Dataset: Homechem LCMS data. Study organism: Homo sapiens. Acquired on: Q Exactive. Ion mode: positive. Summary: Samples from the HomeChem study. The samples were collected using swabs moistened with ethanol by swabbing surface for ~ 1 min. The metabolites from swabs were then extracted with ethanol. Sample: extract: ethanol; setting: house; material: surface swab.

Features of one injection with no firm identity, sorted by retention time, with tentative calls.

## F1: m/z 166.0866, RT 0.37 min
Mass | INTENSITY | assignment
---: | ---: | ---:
103.054 | 42 | C8H7+ loss of CH5NO2
118.086 | 31 | 
120.081 | 999 | C8H10N+ phenylalanine immonium
131.049 | 31 | 
148.076 | 46 | C9H10NO+ loss of H2O
166.086 | 260 | C9H12NO2+ (precursor)
Interpretation: Likely Phenylalanine, NC(Cc1ccccc1)C(=O)O (C9H11NO2, [M+H]+). Estimated probability 0.76.
Possible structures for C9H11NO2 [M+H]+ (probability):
Phenylalanine, NC(Cc1ccccc1)C(=O)O 0.76
something else 0.24

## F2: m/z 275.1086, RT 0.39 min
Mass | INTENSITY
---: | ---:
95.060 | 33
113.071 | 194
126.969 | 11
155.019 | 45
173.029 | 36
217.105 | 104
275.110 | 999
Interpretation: Not annotated.

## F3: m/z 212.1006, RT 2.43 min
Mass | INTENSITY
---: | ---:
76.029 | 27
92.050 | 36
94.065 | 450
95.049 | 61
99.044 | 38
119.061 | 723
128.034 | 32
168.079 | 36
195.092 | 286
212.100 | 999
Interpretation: Unknown.

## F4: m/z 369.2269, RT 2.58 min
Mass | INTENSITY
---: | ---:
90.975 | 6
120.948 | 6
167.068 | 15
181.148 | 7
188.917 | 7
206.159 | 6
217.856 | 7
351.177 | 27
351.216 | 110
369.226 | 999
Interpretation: Ion C18H34NaO6+, likely [M+Na]+ of C18H34O6; structure open.

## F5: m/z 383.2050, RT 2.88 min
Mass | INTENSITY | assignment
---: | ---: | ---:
181.049 | 26 | C9H9O4+
223.095 | 25 | C10H16NaO4+
251.125 | 109 | C12H20NaO4+
283.152 | 25 | C13H24NaO5+
301.133 | 29 | 
325.162 | 35 | C15H26NaO6+ loss of C3H6O
335.183 | 29 | C17H28NaO5+ loss of CH4O2
353.193 | 26 | C17H30NaO6+ loss of CH2O
365.195 | 135 | C18H30NaO6+ loss of H2O
383.205 | 999 | C18H32NaO7+ (precursor)
Interpretation: Ion C18H32NaO7+, likely [M+Na]+ of C18H32O7; structure open. Estimated probability 0.77.

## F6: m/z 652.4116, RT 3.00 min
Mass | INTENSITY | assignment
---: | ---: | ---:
87.044 | 117 | C4H7O2+
89.060 | 999 | C4H9O2+ from *CCOCCO
109.144 | 33 | 
131.071 | 38 | 
133.086 | 427 | C6H13O3+ from *CCOCCOCCO
177.112 | 112 | C8H17O4+ from *CCOCCOCCOCCO
190.946 | 32 | 
364.111 | 45 | 
429.094 | 49 | 
506.606 | 39 | 
Interpretation: Likely HO-PEG14-OH, OCCOCCOCCOCCOCCOCCOCCOCCOCCOCCOCCOCCOCCOCCO (C28H58O15, [M+NH4]+). Class: Organooxygen compounds. Estimated probability 0.85.
Possible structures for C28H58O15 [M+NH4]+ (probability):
HO-PEG14-OH, OCCOCCOCCOCCOCCOCCOCCOCCOCCOCCOCCOCCOCCOCCO 0.85
something else 0.15

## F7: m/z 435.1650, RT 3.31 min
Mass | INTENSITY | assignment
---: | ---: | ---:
95.049 | 126 | C6H7O+
107.049 | 178 | C7H7O+
119.086 | 129 | C9H11+
138.091 | 115 | 
167.070 | 552 | C9H11O3+
181.050 | 999 | C9H9O4+
221.080 | 131 | C12H13O4+
233.081 | 494 | C13H13O4+
417.151 | 318 | 
Interpretation: [M+H]+ of C22H26O9; best candidate, uncertain: Ciwujiatone, COc1cc(C(=O)C2COC(c3cc(OC)c(O)c(OC)c3)C2CO)cc(OC)c1O. Class: Furanoid lignans. Estimated probability 0.62.
Possible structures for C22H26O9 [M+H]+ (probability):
Ciwujiatone, COc1cc(C(=O)C2COC(c3cc(OC)c(O)c(OC)c3)C2CO)cc(OC)c1O 0.62
something else 0.38

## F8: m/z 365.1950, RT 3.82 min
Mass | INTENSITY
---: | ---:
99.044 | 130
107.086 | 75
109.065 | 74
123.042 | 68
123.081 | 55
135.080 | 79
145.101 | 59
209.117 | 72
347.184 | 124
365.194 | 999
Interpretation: Ranked ion formulas (unconfirmed): C18H30NaO6+ (95% of fragment height); C19H26N4NaO2+ (95% of fragment height). Losses from the precursor: H2O to 347.184. Low-mass fragments fit 145.101 C11H13+, 135.080 C9H11O+, 123.081 C8H11O+, 109.065 C7H9O+, 107.086 C8H11+, 99.044 C5H7O2+.

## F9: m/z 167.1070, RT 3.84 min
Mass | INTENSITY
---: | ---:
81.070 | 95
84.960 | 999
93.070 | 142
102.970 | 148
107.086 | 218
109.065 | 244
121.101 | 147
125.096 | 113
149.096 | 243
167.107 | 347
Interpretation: Ion C10H15O2+, likely [M+H]+ of C10H14O2; structure open.

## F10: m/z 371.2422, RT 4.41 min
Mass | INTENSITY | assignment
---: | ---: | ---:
79.055 | 203 | C6H7+
81.070 | 215 | C6H9+
83.086 | 181 | C6H11+
97.101 | 478 | C7H13+
107.086 | 265 | C8H11+
109.101 | 999 | C8H13+
119.085 | 171 | C9H11+
125.096 | 332 | C8H13O+
173.117 | 205 | C9H17O3+
371.247 | 333 | C20H35O6+ (precursor)
Interpretation: Best ion formula, uncertain: C20H35O6+. Another ion of the same compound would help confirm this. Estimated probability 0.84.

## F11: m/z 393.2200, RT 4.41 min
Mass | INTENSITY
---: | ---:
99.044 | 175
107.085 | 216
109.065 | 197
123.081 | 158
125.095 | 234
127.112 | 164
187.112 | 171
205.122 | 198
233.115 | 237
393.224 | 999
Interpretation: Low-mass fragments fit 127.112 C8H15O+, 123.081 C8H11O+, 109.065 C7H9O+, 107.085 C8H11+, 99.044 C5H7O2+.

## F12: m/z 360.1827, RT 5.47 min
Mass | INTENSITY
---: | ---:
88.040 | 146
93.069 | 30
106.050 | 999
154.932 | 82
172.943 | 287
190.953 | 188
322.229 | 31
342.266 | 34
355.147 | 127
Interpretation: Low-mass fragments fit 106.050 C3H8NO3+, 88.040 C3H6NO2+.

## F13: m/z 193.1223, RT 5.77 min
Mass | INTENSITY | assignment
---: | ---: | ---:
93.070 | 154 | C7H9+
95.086 | 121 | C7H11+ loss of C5H6O2
107.086 | 193 | C8H11+ loss of C4H6O2
109.065 | 312 | C7H9O+ loss of C5H8O
109.101 | 125 | C8H13+ loss of C4H4O2
119.086 | 174 | C9H11+ loss of C3H6O2
133.101 | 193 | C10H13+ loss of C2H4O2
135.117 | 316 | C10H15+ loss of C2H2O2
175.148 | 336 | 
193.122 | 999 | C12H17O2+ (precursor)
Interpretation: The ion is C12H17O2+. Estimated probability 1.00.

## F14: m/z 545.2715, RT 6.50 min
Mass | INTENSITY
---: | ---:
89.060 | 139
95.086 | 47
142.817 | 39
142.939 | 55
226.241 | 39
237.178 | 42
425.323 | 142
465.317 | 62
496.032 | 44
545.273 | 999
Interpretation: Best ion formula, uncertain: C28H42NaO9+. Another ion of the same compound would help confirm this.

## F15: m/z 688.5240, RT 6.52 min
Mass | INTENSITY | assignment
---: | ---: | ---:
83.086 | 53 | C6H11+
85.102 | 140 | C6H13+
87.044 | 47 | C4H7O2+
89.060 | 999 | C4H9O2+
125.096 | 48 | C8H13O+
133.086 | 382 | C6H13O3+
177.112 | 131 | C8H17O4+
198.963 | 44 | 
227.128 | 54 | C12H19O4+
622.138 | 43 | 
Interpretation: Ion C34H74NO12+, likely [M+NH4]+ of C34H70O12; structure open. Class: Organooxygen compounds. Estimated probability 0.84.
Possible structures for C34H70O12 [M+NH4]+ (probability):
CCCCCCCCCCCCOCCOCCOCCOCCOCCOCCOCCOCCOCCOCCOCCO 0.36
CCCCCCCCCCC(C)OCCOCCOCCOCCOCCOCCOCCOCCOCCOCCOCCO (in silico) 0.04
something else 0.60

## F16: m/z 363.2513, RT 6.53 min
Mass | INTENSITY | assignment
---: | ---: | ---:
89.060 | 120 | 
107.085 | 61 | C8H11+
109.102 | 48 | C8H13+
123.117 | 42 | C9H15+
133.085 | 44 | 
133.101 | 56 | C10H13+
195.123 | 54 | 
223.131 | 39 | C11H20NaO3+
278.858 | 39 | 
363.250 | 999 | C20H36NaO4+ (precursor)
Interpretation: Ion C20H36NaO4+, likely [M+Na]+ of C20H36O4; structure open. Another ion of the same compound would help confirm this. Estimated probability 0.71.

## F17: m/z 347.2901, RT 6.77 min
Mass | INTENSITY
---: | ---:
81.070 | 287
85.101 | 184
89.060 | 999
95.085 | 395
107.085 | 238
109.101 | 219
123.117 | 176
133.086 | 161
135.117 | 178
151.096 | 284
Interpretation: Ranked ion formulas (unconfirmed): C18H39N2O4+ (97% of fragment height). Low-mass fragments fit 135.117 C10H15+, 123.117 C9H15+, 109.101 C8H13+, 107.085 C8H11+, 95.085 C7H11+, 89.060 C4H9O2+, 85.101 C6H13+, 81.070 C6H9+. Commonly read as 89.060 (polyethylene glycol unit), though other structures fit.

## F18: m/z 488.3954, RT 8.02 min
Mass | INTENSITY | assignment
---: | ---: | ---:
81.070 | 88 | C6H9+
85.101 | 93 | C6H13+
95.086 | 999 | C7H11+
109.101 | 115 | C8H13+
123.080 | 80 | C8H11O+
141.091 | 90 | C8H13O2+
159.102 | 161 | C8H15O3+
215.128 | 452 | C11H19O4+
313.274 | 726 | C19H37O3+
453.357 | 600 | C27H49O5+ loss of H2O + NH3
Interpretation: Best ion formula, uncertain: C27H54NO6+.

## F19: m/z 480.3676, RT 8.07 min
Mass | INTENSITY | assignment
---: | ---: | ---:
77.891 | 31 | 
91.054 | 36 | 
133.101 | 45 | C10H13+
143.085 | 110 | C11H11+
145.101 | 61 | C11H13+
161.096 | 876 | C11H13O+
189.091 | 999 | C12H13O2+
200.888 | 35 | 
207.102 | 129 | C12H15O3+
474.525 | 38 | 
Interpretation: Best ion formula, uncertain: C28H50NO5+. Estimated probability 0.66.
Possible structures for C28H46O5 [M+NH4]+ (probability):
CCCC=C1OC(=O)C2=C1CCC(O)C2OC(=O)CCCCCCCCCCCCCCC 0.10
CCCC=C1OC(=O)C2=C1CCC(OC(=O)CCCCCCCCCCCCCCC)C2O 0.07
something else 0.83
